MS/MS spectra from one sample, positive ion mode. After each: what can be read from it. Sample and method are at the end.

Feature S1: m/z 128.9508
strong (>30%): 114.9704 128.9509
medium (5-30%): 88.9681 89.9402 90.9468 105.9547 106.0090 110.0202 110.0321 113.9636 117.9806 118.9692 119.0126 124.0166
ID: Ion formula probably C2H3Cl2O2+. A better scan would help confirm this. Observed at 831 s.

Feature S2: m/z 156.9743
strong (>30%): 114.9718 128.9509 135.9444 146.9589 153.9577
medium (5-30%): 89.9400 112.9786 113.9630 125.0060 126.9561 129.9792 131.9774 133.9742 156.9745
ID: Likely inorganic or metal-containing ion. Observed at 831 s.

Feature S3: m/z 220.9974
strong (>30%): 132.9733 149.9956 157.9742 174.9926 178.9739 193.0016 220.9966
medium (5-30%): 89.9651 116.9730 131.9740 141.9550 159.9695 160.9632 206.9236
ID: Neutral losses: CO to 193.0016, CH2O2 to 174.9926. Observed at 832 s.

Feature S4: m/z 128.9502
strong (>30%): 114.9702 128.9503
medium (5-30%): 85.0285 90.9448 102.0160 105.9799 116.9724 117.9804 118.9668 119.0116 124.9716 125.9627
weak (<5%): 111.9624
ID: Ion formula probably C2H3Cl2O2+. A better scan would help confirm this. Some main peaks are unassigned, so the spectrum may be mixed. Observed at 832 s.

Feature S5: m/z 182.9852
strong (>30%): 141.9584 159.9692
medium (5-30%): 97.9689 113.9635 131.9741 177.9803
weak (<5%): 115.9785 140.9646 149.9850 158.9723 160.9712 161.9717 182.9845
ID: Likely inorganic or metal-containing ion. Observed at 833 s.

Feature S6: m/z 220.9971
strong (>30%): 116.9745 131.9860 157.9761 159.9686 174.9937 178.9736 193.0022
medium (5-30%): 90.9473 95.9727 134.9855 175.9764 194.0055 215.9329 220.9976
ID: Neutral losses: CO to 193.0022, CH3NO to 175.9764. Observed at 833 s.

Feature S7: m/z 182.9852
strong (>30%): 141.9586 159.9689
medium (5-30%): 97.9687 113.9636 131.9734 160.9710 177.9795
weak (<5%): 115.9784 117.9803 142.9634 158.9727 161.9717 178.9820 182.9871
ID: Likely inorganic or metal-containing ion. Observed at 834 s.

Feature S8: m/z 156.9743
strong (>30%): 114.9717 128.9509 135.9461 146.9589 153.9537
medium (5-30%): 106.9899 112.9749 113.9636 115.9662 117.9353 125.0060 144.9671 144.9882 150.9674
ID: Likely inorganic or metal-containing ion. Observed at 835 s.

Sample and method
Sample origin: Mus musculus
Acquired on: Bruker impact HD (Q-TOF)
Preparation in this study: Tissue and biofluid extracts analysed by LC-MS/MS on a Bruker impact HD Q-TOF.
Material: urine
Time: embryonic day 17.5
Treatment: poly(I:C) (maternal immune stimulation)
Data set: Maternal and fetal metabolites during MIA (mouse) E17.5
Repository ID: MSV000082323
